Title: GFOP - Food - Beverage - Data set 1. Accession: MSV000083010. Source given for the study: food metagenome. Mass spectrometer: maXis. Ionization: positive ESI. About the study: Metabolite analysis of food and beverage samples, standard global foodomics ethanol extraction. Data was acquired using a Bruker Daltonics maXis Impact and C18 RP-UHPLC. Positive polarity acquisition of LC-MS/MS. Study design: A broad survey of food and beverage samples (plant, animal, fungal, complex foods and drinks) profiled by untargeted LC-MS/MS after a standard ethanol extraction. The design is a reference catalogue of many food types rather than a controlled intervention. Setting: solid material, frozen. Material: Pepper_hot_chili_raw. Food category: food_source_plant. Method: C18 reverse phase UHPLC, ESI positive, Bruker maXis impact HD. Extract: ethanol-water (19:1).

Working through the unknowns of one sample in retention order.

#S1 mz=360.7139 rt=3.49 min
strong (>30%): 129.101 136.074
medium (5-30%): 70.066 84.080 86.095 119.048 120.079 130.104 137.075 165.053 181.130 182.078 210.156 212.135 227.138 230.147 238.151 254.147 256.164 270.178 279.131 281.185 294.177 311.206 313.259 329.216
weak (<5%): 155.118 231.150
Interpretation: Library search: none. No confident formula. By mass alone: 86.095 C5H12N+, 84.080 C5H10N+, 70.066 C4H8N+.

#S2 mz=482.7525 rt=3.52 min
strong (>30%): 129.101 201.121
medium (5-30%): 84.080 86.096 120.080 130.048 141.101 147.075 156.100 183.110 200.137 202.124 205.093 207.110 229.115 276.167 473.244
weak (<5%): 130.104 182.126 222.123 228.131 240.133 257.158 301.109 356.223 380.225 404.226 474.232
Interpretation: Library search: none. No confident formula. By mass alone: 86.096 C5H12N+, 84.080 C5H10N+.

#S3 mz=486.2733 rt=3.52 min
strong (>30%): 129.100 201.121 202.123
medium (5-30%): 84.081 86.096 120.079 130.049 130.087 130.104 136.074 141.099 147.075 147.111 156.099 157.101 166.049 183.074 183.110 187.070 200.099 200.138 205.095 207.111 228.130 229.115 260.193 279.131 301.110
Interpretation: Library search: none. No confident formula. By mass alone: 147.111 C6H15N2O2+, 147.075 C5H11N2O3+, 130.049 C5H8NO3+, 86.096 C5H12N+, 84.081 C5H10N+.

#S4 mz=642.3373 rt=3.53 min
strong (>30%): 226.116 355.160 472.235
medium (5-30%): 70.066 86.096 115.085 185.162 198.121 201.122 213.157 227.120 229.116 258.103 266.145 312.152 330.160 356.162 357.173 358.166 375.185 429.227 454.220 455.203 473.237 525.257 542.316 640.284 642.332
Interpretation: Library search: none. No confident formula. By mass alone: 86.096 C5H12N+, 70.066 C4H8N+.

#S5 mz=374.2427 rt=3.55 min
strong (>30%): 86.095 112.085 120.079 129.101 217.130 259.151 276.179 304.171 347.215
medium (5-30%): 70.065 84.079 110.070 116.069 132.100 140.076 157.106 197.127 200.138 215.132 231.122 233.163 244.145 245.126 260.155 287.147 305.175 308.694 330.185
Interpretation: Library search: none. No confident formula. By mass alone: 86.095 C5H12N+, 70.065 C4H8N+.

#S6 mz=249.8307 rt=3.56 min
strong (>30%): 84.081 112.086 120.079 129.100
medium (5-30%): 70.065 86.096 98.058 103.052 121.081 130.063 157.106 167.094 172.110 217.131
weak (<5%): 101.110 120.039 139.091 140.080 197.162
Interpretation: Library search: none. No confident formula.

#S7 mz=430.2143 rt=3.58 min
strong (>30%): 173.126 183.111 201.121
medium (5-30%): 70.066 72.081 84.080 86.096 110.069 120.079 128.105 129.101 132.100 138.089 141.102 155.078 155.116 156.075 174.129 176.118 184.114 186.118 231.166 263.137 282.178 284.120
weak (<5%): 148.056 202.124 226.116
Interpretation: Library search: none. No confident formula. By mass alone: 141.102 C7H13N2O+, 86.096 C5H12N+, 84.080 C5H10N+, 72.081 C4H10N+, 70.066 C4H8N+.

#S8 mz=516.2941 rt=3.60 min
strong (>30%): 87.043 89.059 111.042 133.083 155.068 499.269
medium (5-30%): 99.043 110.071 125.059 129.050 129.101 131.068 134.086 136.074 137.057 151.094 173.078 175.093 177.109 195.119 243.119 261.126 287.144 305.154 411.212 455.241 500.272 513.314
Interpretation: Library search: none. No confident formula. Mass differences fit NH3 to 499.269. By mass alone: 89.059 C4H9O2+, 87.043 C4H7O2+.

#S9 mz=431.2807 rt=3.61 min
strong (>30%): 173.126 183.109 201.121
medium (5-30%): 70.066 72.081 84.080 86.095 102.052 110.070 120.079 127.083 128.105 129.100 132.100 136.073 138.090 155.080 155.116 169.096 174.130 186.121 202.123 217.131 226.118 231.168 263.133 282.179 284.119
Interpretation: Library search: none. No confident formula. By mass alone: 84.080 C5H10N+, 72.081 C4H10N+.

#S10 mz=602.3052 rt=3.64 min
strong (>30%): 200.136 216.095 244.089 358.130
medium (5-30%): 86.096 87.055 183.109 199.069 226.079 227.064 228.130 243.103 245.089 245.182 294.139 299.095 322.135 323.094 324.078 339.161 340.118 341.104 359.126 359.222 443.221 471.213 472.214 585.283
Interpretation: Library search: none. No confident formula. By mass alone: 87.055 C3H7N2O+, 86.096 C5H12N+.

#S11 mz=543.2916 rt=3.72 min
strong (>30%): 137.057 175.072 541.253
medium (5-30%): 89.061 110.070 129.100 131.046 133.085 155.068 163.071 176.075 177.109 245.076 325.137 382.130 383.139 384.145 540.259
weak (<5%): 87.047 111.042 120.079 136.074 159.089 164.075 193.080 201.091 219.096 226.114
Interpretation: Likely formula C27H38N6O6 ([M+H]+, ion C27H39N6O6+). This scan alone may not settle the call. Estimated probability 0.90.
Structure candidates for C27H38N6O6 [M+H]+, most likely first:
  CC(C)CC(NC(=O)C(N)Cc1c[nH]c2ccccc12)C(=O)NC(CCC(N)=O)C(=O)N1CCCC1C(=O)O (in silico) (12%)
  CCC(C)C(NC(=O)C(N)Cc1c[nH]c2ccccc12)C(=O)NC(CCC(N)=O)C(=O)N1CCCC1C(=O)O (in silico) (5%)
  none of these (83%)

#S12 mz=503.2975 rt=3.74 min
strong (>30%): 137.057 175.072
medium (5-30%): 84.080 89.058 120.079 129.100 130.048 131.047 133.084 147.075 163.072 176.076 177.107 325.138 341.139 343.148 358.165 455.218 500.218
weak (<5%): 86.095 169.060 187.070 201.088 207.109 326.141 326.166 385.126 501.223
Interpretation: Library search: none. No confident formula. By mass alone: 147.075 C5H11N2O3+, 84.080 C5H10N+.

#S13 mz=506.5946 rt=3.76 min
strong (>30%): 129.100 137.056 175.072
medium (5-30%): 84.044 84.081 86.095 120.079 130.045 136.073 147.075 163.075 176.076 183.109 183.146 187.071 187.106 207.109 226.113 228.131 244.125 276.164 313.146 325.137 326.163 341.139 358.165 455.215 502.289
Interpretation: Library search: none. No confident formula. By mass alone: 84.081 C5H10N+, 84.044 C4H6NO+.

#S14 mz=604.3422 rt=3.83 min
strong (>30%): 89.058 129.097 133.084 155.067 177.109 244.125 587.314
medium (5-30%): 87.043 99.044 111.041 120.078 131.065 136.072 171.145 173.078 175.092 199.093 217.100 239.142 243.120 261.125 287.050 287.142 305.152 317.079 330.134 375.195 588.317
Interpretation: Tentative composition C29H46N7O7+. The call may need more than this one scan. Estimated probability 0.58.

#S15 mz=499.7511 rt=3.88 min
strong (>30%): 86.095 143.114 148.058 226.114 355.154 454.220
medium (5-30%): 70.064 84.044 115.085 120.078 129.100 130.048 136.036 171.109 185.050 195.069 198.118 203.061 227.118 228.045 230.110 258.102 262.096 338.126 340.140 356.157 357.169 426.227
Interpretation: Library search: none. No confident formula. By mass alone: 84.044 C4H6NO+, 70.064 C4H8N+.

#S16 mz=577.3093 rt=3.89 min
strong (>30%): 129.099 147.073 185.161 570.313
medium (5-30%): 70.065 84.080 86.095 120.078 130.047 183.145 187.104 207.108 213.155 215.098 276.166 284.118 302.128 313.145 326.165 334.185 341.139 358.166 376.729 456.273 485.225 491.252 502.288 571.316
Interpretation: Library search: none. No confident formula. By mass alone: 84.080 C5H10N+, 70.065 C4H8N+.

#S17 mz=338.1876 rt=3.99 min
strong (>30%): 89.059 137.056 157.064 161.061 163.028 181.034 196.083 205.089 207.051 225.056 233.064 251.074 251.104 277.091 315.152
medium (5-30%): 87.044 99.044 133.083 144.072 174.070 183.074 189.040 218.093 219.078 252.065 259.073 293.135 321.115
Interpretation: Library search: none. No confident formula. By mass alone: 89.059 C4H9O2+, 87.044 C4H7O2+.

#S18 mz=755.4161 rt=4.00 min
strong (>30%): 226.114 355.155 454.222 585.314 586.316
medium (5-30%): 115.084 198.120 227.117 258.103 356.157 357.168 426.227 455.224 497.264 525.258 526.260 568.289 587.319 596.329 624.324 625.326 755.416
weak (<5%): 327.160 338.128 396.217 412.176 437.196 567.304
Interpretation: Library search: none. No confident formula.

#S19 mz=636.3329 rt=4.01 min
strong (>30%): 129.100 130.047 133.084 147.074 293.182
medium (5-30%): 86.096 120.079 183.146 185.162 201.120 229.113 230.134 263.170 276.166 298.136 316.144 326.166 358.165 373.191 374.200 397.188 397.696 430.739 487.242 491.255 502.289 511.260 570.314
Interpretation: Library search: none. No confident formula. By mass alone: 86.096 C5H12N+.
